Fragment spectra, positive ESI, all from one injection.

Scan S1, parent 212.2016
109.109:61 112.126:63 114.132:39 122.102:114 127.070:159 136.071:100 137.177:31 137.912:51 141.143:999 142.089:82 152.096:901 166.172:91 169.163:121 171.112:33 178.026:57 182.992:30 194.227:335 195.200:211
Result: Best ion formula, uncertain: C13H26NO+. This scan alone may not settle the call. Retention time: 31.5 min.

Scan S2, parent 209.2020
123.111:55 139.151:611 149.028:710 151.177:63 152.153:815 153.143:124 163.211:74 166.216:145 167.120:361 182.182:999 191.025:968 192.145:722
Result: Best ion formula, uncertain: C13H25N2+. This scan alone may not settle the call. Retention time: 31.6 min.

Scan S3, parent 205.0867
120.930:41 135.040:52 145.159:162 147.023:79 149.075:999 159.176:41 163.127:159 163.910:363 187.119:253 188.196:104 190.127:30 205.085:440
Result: Best ion formula, uncertain: C12H13O3+. This scan alone may not settle the call. Some main peaks are unassigned, so the spectrum may be mixed. Retention time: 31.6 min.

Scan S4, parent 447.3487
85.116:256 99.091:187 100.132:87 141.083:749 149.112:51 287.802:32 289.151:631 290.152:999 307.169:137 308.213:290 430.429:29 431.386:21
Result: Best ion formula, uncertain: C28H47O4+. This scan alone may not settle the call. Some main peaks are unassigned, so the spectrum may be mixed. Retention time: 31.8 min.

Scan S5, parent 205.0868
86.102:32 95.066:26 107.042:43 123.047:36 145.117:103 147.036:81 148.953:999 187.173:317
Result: Best ion formula, uncertain: C12H13O3+. This scan alone may not settle the call. Some main peaks are unassigned, so the spectrum may be mixed. Retention time: 31.8 min.

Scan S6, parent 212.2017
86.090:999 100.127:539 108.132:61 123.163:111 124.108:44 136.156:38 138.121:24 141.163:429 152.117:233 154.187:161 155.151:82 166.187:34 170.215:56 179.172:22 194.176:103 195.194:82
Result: Best ion formula, uncertain: C13H26NO+. This scan alone may not settle the call. Retention time: 31.9 min.

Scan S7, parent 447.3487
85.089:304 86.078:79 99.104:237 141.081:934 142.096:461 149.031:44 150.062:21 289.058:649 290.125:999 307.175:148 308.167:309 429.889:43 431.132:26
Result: Best ion formula, uncertain: C28H47O4+. This scan alone may not settle the call. Some main peaks are unassigned, so the spectrum may be mixed. Retention time: 31.9 min.

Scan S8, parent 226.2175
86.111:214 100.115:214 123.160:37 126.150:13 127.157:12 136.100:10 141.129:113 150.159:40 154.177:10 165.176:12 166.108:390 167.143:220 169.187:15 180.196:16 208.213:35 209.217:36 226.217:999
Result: Best ion formula, uncertain: C14H28NO+. This scan alone may not settle the call. Retention time: 32.0 min.

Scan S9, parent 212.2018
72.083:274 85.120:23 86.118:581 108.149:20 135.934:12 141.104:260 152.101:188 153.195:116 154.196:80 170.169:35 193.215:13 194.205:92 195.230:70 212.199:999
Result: Best ion formula, uncertain: C13H26NO+. This scan alone may not settle the call. Retention time: 32.1 min.

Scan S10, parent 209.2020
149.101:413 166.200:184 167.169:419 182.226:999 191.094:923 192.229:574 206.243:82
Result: Best ion formula, uncertain: C13H25N2+. This scan alone may not settle the call. Retention time: 32.1 min.

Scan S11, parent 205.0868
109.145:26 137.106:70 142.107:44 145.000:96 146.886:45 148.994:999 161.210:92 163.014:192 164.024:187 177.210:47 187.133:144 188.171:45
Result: Best ion formula, uncertain: C12H13O3+. This scan alone may not settle the call. Some main peaks are unassigned, so the spectrum may be mixed. Retention time: 32.1 min.

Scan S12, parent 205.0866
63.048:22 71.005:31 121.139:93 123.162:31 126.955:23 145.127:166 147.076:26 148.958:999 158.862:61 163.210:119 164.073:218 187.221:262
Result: Best ion formula, uncertain: C12H13O3+. This scan alone may not settle the call. Some main peaks are unassigned, so the spectrum may be mixed. Retention time: 32.3 min.

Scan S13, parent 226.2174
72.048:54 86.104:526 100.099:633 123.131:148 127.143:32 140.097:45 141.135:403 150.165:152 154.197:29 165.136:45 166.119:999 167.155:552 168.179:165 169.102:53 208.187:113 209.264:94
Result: Best ion formula, uncertain: C14H28NO+. This scan alone may not settle the call. Retention time: 32.4 min.

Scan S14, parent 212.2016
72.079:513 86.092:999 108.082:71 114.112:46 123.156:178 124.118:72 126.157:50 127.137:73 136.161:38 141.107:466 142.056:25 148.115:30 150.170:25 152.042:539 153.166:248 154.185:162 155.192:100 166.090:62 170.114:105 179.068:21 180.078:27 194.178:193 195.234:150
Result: Best ion formula, uncertain: C13H26NO+. This scan alone may not settle the call. Retention time: 32.4 min.

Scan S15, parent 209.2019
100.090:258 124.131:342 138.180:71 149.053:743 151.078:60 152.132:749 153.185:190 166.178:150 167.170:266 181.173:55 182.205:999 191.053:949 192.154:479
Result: Best ion formula, uncertain: C13H25N2+. This scan alone may not settle the call. Retention time: 32.5 min.

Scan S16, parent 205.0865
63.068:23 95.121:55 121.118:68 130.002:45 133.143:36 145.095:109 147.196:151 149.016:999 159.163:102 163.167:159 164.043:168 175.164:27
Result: Ion formula C12H13O3+; adduct and structure open. This scan alone may not settle the call. Some main peaks are unassigned, so the spectrum may be mixed. Retention time: 32.5 min.

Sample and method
Instrument: LTQ Velos ETD
This injection: method: lipidomics LC-MS/MS positive mode; run type: blank
Project: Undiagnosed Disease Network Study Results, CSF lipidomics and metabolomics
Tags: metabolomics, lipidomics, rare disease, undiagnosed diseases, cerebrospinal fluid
